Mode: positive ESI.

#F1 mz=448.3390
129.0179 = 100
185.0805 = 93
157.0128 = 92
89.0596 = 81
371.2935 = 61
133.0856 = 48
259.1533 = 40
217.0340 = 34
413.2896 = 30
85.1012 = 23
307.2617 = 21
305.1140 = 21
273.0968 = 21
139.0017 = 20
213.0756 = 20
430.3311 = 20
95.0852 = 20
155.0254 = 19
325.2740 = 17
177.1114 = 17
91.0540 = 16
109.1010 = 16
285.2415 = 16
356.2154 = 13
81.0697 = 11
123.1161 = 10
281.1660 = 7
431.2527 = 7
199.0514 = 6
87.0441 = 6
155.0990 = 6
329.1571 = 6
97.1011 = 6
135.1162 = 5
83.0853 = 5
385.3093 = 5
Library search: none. No confident formula. Fragments with one fitting formula: 135.1162 C10H15+, 133.0856 C6H13O3+, 123.1161 C9H15+, 109.1010 C8H13+, 97.1011 C7H13+, 95.0852 C7H11+, 91.0540 C7H7+, 89.0596 C4H9O2+, 87.0441 C4H7O2+, 85.1012 C6H13+, 83.0853 C6H11+, 81.0697 C6H9+. Retention 5.9 min.

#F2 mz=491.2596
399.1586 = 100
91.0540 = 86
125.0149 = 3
Ion formula probably C25H40NaO8+. This ion alone may not settle the call. Retention 4.3 min.

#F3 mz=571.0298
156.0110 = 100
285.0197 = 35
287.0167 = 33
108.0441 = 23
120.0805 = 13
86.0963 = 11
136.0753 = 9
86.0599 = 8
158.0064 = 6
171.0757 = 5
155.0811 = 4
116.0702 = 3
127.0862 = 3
Ion formula probably C20H19Cl2N8O4S2+. What was isolated is the M+2 isotope of that ion. Confidence 0.56. Retention 2.3 min.

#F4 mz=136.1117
91.0540 = 100 (C7H7+ (C2H7N lost))
136.1117 = 20 (precursor)
Composition C9H14N+; not identified further. Likely class: Benzene and substituted derivatives. A better scan would help confirm this. Confidence 0.98. Retention 4.1 min.

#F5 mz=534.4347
187.0960 = 100 (C9H15O4+)
85.1011 = 32 (C6H13+)
111.0439 = 13 (C6H7O2+)
129.0543 = 9 (C6H9O3+)
101.0595 = 7 (C5H9O2+)
117.0906 = 7 (C6H13O2+)
313.3103 = 6 (C20H41O2+)
255.2681 = 5 (C17H35O+)
99.1166 = 4
245.1375 = 3
97.1010 = 3
Ion formula probably C29H60NO7+. This ion alone may not settle the call. Confidence 0.66. Retention 7.3 min.

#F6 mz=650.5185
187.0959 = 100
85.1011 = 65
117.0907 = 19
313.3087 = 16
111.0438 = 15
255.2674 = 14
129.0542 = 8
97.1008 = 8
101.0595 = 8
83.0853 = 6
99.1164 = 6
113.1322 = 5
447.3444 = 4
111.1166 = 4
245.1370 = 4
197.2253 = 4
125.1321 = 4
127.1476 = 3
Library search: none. Tentative formulas, best first: C35H72NO9+ (94% of fragment height). The first would be C35H68O9 as [M+NH4]+. If C35H72NO9+: peaks explained: 313.3087 C20H41O2+, 255.2674 C17H35O+, 245.1370 C12H21O5+, 197.2253 C14H29+, 187.0959 C9H15O4+, 129.0542 C6H9O3+, 117.0907 C6H13O2+, 113.1322 C8H17+, 111.1166 C8H15+, 111.0438 C6H7O2+, 101.0595 C5H9O2+, 99.1164 C7H15+, 97.1008 C7H13+, 85.1011 C6H13+, 83.0853 C6H11+. Retention 7.5 min.

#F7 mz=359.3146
95.0853 = 100 (C7H11+)
81.0698 = 66 (C6H9+)
109.1009 = 64 (C8H13+)
267.2676 = 53 (C18H35O+ (C3H8O3 lost))
97.1010 = 43 (C7H13+)
83.0856 = 43 (C6H11+)
123.1165 = 30 (C9H15+)
111.1169 = 23 (C8H15+)
299.2568 = 22 (C18H35O3+ (C3H8O lost))
85.1010 = 18 (C6H13+)
137.1322 = 17 (C10H17+)
135.1163 = 15 (C10H15+)
169.1583 = 14 (C11H21O+)
155.1427 = 12 (C10H19O+)
107.0853 = 12 (C8H11+)
121.1010 = 11 (C9H13+)
119.0854 = 11 (C9H11+)
147.1164 = 11 (C11H15+)
151.1477 = 11 (C11H19+)
249.2566 = 10 (C18H33+)
341.2835 = 8
133.1011 = 5 (C10H13+)
125.1316 = 5 (C9H17+)
105.0697 = 5 (C8H9+)
163.1480 = 5 (C12H19+)
159.1168 = 5 (C12H15+)
79.0543 = 5 (C6H7+)
145.1010 = 4 (C11H13+)
93.0697 = 4 (C7H9+)
341.2484 = 4
149.1317 = 4 (C11H17+)
171.1160 = 4
173.1326 = 4
141.1270 = 4
185.1324 = 4
85.0651 = 4
Likely the lipid MG 18:0 (C21H42O4, [M+H]+). Confidence 0.71. Retention 5.8 min.

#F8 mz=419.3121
303.2283 = 100 (C18H32NaO2+)
95.0854 = 56 (C7H11+)
109.1011 = 38 (C8H13+)
81.0699 = 33 (C6H9+)
401.3363 = 23
121.1010 = 22 (C9H13+)
123.1165 = 21 (C9H15+)
135.1164 = 21 (C10H15+)
149.1321 = 18 (C11H17+)
97.1010 = 18 (C7H13+)
83.0855 = 17 (C6H11+)
107.0851 = 15 (C8H11+)
133.1009 = 14 (C10H13+)
163.1477 = 11 (C12H19+)
93.0698 = 11 (C7H9+)
119.0854 = 10 (C9H11+)
137.1319 = 10 (C10H17+)
383.3290 = 10
147.1163 = 9 (C11H15+)
161.1319 = 9 (C12H17+)
189.1629 = 9 (C14H21+)
175.1480 = 8 (C13H19+)
111.1164 = 8 (C8H15+)
139.0728 = 8 (C6H12NaO2+)
97.0646 = 5 (C6H9O+)
111.0804 = 4 (C7H11O+)
401.3839 = 4
151.1479 = 4 (C11H19+)
125.0957 = 4
105.0697 = 4
85.0647 = 4
145.1010 = 4
109.0645 = 3
177.1630 = 3
C24H44NaO4+; most likely C24H44O4 as [M+Na]+. No structure assigned. Likely class: Fatty Acyls. Confidence 0.77. Retention 7.1 min.
Possible structures for C24H44O4 [M+Na]+ (probability): 8-hexanoyloxyoctadec-9-enoic acid, CCCCCCCCC=CC(CCCCCCC(=O)O)OC(=O)CCCCC: 0.20; 12-hexanoyloxyoctadec-9-enoic acid, CCCCCCC(CC=CCCCCCCCC(=O)O)OC(=O)CCCCC: 0.10; something else: 0.70

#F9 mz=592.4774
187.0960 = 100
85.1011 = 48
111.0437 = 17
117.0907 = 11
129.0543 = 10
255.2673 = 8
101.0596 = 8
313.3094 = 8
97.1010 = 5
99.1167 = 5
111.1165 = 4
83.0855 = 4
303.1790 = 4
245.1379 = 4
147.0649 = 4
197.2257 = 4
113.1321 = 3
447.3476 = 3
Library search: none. Tentative formulas, best first: C32H66NO8+ (97% of fragment height). The first would be C32H62O8 as [M+NH4]+. If C32H66NO8+: fragments: 313.3094 C20H41O2+, 255.2673 C17H35O+, 187.0960 C9H15O4+, 129.0543 C6H9O3+, 117.0907 C6H13O2+, 111.1165 C8H15+, 111.0437 C6H7O2+, 101.0596 C5H9O2+, 99.1167 C7H15+, 97.1010 C7H13+, 85.1011 C6H13+, 83.0855 C6H11+. Retention 7.4 min.

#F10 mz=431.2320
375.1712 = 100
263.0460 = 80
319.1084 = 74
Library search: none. Tentative formulas, best first: C25H36O4P+ (97% of fragment height). Precursor loses C4H8 to 375.1712. Retention 6.1 min.

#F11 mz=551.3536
169.1332 = 100 (C9H17N2O+)
214.1546 = 64 (C10H20N3O2+)
86.0964 = 47 (C5H12N+)
197.1280 = 35 (C10H17N2O2+)
120.0806 = 8 (C8H10N+)
435.2597 = 5 (C22H35N4O5+)
338.2067 = 4
171.1483 = 4
506.3329 = 3
207.1123 = 3
310.2115 = 3
Ion formula probably C27H47N6O6+. Confidence 0.82. Retention 2.7 min.

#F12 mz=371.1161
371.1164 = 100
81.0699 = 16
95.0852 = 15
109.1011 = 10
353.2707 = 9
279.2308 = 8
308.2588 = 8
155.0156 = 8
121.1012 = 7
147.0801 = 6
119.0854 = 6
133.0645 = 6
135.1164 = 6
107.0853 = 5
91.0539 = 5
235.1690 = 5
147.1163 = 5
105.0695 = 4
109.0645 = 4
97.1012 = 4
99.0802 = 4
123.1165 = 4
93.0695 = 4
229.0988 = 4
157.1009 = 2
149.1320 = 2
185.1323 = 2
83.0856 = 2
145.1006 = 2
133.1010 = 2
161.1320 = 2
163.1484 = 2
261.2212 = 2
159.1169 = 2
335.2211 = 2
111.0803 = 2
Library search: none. Tentative formulas, best first: C18H19N4O3S+ (79% of fragment height); C13H23O12+ (74% of fragment height). Fragments with one fitting formula: 163.1484 C12H19+, 161.1320 C12H17+, 159.1169 C12H15+, 157.1009 C12H13+, 149.1320 C11H17+, 147.1163 C11H15+, 145.1006 C11H13+, 135.1164 C10H15+, 133.1010 C10H13+, 123.1165 C9H15+, 121.1012 C9H13+, 119.0854 C9H11+, 111.0803 C7H11O+, 109.1011 C8H13+, 109.0645 C7H9O+, 107.0853 C8H11+, 105.0695 C8H9+, 99.0802 C6H11O+, 97.1012 C7H13+, 95.0852 C7H11+, 93.0695 C7H9+, 91.0539 C7H7+, 83.0856 C6H11+, 81.0699 C6H9+. Retention 5.0 min.

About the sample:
Organism or sample type: Homo sapiens
Instrument: Q Exactive
Preparation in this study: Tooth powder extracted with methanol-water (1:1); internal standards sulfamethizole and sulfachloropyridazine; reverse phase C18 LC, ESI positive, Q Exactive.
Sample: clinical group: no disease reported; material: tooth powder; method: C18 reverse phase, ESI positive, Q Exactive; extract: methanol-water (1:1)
Title: phase2 1000 teeth
Keywords: Teeth, Stains
MassIVE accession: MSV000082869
